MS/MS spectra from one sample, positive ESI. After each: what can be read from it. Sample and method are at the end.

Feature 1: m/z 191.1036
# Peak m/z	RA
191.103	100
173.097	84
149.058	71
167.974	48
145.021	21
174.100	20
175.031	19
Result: Best ion formula, uncertain: C10H16NaO2+. This scan alone may not settle the call. Retention 2.6 min.

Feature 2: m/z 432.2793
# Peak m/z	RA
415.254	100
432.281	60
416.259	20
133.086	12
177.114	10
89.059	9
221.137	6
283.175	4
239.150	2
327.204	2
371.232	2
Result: [M+NH4]+ of C18H38O10, probably Nonaethylene glycol, OCCOCCOCCOCCOCCOCCOCCOCCOCCO. Retention 2.6 min.
Peaks: 89.059 C4H9O2+ (piece *CCOCCO) | 133.086 C6H13O3+ (piece *CCOCCOCCO) | 221.137 C10H21O5+ (piece *CCOCCOCCOCCOCCO) | 415.254 C18H39O10+ (loss of NH3) | 432.281 C18H42NO10+ (precursor)
Ranked candidates for C18H38O10 [M+NH4]+: Nonaethylene glycol, OCCOCCOCCOCCOCCOCCOCCOCCOCCO: 0.87 | something else: 0.13

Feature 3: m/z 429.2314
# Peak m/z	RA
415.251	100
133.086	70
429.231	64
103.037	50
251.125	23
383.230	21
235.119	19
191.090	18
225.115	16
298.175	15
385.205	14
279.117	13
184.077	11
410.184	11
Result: Best ion formula, uncertain: C18H37O11+. Retention 2.6 min.

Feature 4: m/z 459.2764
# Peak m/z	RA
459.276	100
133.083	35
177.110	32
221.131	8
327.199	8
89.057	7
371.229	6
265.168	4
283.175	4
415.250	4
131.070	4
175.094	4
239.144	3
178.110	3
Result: Composition C20H43O11+; not identified further. This scan alone may not settle the call. Retention 2.6 min.

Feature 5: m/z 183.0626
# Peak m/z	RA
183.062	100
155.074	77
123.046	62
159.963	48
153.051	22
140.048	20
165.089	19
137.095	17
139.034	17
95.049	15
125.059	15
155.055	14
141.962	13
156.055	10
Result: Composition C7H12NaO4+; not identified further. Another ion of the same compound would help confirm this. Much of the strong signal is not assigned to this ion. Retention 2.7 min.

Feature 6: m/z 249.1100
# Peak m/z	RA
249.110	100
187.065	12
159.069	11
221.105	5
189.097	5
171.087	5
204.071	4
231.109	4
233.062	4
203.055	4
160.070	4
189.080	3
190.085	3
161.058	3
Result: Best ion formula, uncertain: C14H17O4+. This scan alone may not settle the call. Retention 2.7 min.

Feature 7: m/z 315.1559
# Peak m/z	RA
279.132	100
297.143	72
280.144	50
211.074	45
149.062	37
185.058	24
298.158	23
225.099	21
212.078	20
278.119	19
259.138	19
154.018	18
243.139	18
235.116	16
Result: Composition C19H23O4+; not identified further. This scan alone may not settle the call. Much of the strong signal is not assigned to this ion. Retention 2.7 min.

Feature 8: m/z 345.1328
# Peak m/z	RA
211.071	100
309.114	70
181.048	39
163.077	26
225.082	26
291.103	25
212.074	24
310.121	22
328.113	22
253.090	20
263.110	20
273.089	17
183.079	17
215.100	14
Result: Composition C19H21O6+; not identified further. This scan alone may not settle the call. Much of the strong signal is not assigned to this ion. Retention 2.7 min.

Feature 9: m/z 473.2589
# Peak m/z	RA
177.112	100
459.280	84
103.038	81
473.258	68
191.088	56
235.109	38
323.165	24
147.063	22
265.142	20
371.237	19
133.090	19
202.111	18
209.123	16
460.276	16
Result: Best ion formula, uncertain: C20H41O12+. This scan alone may not settle the call. Much of the strong signal is not assigned to this ion. Retention 2.7 min.

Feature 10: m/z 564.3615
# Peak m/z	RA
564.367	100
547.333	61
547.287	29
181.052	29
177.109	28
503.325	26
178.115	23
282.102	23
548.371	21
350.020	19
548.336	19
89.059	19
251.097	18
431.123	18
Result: Neutral losses: NH3 to 547.333. By mass alone: 89.059 C4H9O2+. Often a marker: 89.059 (polyethylene glycol unit); isomers are possible. Retention 2.7 min.

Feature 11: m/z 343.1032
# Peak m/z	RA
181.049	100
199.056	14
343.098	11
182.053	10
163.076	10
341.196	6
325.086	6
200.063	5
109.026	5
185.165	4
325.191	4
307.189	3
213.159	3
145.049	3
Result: Best ion formula, uncertain: C15H19O9+. This scan alone may not settle the call. Retention 2.8 min.
Peaks: 163.076 C10H11O2+ (loss of C5H8O7) | 181.049 C9H9O4+ (loss of C6H10O5) | 343.098 C15H19O9+ (precursor)

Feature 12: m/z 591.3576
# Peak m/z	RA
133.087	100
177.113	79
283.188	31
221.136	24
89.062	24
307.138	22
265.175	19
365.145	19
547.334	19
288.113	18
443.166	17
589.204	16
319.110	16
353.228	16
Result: [M+H]+ of C26H54O14, probably HO-PEG13-OH, OCCOCCOCCOCCOCCOCCOCCOCCOCCOCCOCCOCCOCCO. Likely class: Organooxygen compounds. Retention 2.8 min.
Peaks: 133.087 C6H13O3+ (piece *CCOCCOCCO) | 177.113 C8H17O4+ (piece *CCOCCOCCOCCO) | 221.136 C10H21O5+ (piece *CCOCCOCCOCCOCCO) | 283.188 C16H27O4+ | 307.138 C13H23O8+ | 547.334 C24H51O13+ (loss of C2H4O)
Ranked candidates for C26H54O14 [M+H]+: HO-PEG13-OH, OCCOCCOCCOCCOCCOCCOCCOCCOCCOCCOCCOCCOCCO: 0.83 | something else: 0.17

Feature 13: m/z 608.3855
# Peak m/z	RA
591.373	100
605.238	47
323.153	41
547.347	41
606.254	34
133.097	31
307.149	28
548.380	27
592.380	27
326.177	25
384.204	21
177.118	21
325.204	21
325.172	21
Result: Composition C26H58NO14+; not identified further. This scan alone may not settle the call. Retention 2.8 min.

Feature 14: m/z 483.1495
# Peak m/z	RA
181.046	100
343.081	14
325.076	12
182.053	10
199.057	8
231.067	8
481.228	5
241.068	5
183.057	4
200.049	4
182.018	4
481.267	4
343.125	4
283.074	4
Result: Composition C22H27O12+; not identified further. This scan alone may not settle the call. Much of the strong signal is not assigned to this ion. Retention 2.9 min.

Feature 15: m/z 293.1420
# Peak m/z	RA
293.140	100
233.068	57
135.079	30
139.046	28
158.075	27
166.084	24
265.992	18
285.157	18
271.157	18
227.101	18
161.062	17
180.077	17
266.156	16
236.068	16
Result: Unassigned. Retention 2.9 min.

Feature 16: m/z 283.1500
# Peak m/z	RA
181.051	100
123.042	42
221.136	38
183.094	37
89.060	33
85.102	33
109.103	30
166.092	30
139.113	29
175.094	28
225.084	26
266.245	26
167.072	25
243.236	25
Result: By mass alone: 89.060 C4H9O2+, 85.102 C6H13+. Often a marker: 89.060 (polyethylene glycol unit); isomers are possible. Retention 2.9 min.

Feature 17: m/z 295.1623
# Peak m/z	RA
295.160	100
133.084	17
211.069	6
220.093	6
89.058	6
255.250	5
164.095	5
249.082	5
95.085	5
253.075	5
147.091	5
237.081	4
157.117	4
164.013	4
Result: By mass alone: 95.085 C7H11+. Retention 2.9 min.

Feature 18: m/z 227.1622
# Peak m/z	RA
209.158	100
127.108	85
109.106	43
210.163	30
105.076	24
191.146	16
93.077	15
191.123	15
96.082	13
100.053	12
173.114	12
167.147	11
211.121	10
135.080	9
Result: No annotation. Retention 2.9 min.

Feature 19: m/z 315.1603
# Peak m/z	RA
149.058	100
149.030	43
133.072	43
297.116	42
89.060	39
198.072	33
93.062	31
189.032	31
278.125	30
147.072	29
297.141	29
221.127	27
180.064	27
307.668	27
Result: Best ion formula, uncertain: C19H23O4+. This scan alone may not settle the call. Much of the strong signal is not assigned to this ion. Retention 2.9 min.

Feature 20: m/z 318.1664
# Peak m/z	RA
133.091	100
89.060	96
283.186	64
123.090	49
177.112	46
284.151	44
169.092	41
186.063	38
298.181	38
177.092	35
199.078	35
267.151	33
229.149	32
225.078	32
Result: Best ion formula, uncertain: C16H25NNaO4+. Another ion of the same compound would help confirm this. Much of the strong signal is not assigned to this ion. Retention 2.9 min.

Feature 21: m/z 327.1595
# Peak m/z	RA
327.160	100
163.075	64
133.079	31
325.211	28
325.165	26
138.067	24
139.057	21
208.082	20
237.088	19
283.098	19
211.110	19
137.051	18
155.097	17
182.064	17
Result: Best ion formula, uncertain: C20H23O4+. Much of the strong signal is not assigned to this ion. Retention 3.0 min.

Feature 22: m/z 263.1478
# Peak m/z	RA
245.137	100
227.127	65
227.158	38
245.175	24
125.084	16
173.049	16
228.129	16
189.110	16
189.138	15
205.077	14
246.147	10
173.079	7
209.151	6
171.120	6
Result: Likely formula C12H22O6 ([M+H]+, ion C12H23O6+). Likely class: Hydroxy acids and derivatives. This scan alone may not settle the call. Retention 3.0 min.
Peaks: 173.079 C8H13O4+ (loss of C4H10O2) | 227.127 C12H19O4+ (loss of 2 H2O) | 245.137 C12H21O5+ (loss of H2O)

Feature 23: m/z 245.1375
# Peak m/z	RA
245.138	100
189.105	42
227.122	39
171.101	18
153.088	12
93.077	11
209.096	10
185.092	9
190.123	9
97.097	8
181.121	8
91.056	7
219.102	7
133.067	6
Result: Best ion formula, uncertain: C12H21O5+. This scan alone may not settle the call. Retention 3.0 min.

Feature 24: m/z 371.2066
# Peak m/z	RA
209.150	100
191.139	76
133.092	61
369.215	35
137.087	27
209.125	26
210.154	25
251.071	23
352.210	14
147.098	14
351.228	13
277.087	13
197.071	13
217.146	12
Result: Composition C19H31O7+; not identified further. This scan alone may not settle the call. Much of the strong signal is not assigned to this ion. Retention 3.0 min.

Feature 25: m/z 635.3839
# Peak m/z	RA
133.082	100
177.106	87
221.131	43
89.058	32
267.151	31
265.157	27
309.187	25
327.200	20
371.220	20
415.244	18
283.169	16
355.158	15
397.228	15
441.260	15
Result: Best ion formula, uncertain: C28H59O15+. This scan alone may not settle the call. Retention 3.0 min.

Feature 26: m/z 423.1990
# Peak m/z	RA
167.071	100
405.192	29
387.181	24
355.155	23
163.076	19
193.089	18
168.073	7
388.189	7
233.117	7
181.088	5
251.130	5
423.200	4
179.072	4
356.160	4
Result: [M+H]+ of C22H30O8; best candidate, uncertain: 5,5'-Dimethoxysecoisolariciresinol, COc1cc(CC(CO)C(CO)Cc2cc(OC)c(O)c(OC)c2)cc(OC)c1O. Likely class: Dibenzylbutane lignans. Retention 3.0 min.
Peaks: 163.076 C10H11O2+ | 167.071 C9H11O3+ | 233.117 C14H17O3+ (loss of C8H14O5) | 355.155 C21H23O5+ (loss of CH8O3) | 387.181 C22H27O6+ (loss of 2 H2O) | 405.192 C22H29O7+ (loss of H2O) | 423.200 C22H31O8+ (precursor)
Ranked candidates for C22H30O8 [M+H]+: 5,5'-Dimethoxysecoisolariciresinol, COc1cc(CC(CO)C(CO)Cc2cc(OC)c(O)c(OC)c2)cc(OC)c1O: 0.57 | something else: 0.43

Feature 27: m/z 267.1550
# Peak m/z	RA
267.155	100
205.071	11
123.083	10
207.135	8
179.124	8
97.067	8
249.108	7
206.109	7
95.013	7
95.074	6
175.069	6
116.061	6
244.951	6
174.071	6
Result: Best ion formula, uncertain: C13H24NaO4+. This scan alone may not settle the call. Retention 3.0 min.

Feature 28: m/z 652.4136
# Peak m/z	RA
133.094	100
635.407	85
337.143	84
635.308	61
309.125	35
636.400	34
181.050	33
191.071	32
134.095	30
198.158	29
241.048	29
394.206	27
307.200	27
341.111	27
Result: Best ion formula, uncertain: C28H62NO15+. This scan alone may not settle the call. Retention 3.0 min.

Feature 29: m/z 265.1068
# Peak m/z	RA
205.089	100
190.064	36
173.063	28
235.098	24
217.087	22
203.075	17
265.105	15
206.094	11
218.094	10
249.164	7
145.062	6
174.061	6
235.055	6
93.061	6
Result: Composition C14H17O5+; not identified further. This scan alone may not settle the call. Retention 3.0 min.

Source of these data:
Organism or sample type: Homo sapiens
Acquired on: maXis
Preparation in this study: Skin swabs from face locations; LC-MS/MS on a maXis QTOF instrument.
Time: day 1, 4 hours after first use
Material: facial skin swab
Treatment: Colgate facial cleanser
Data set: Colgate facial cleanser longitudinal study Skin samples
Tags: Facial cleanser, skin, temporal
Accession: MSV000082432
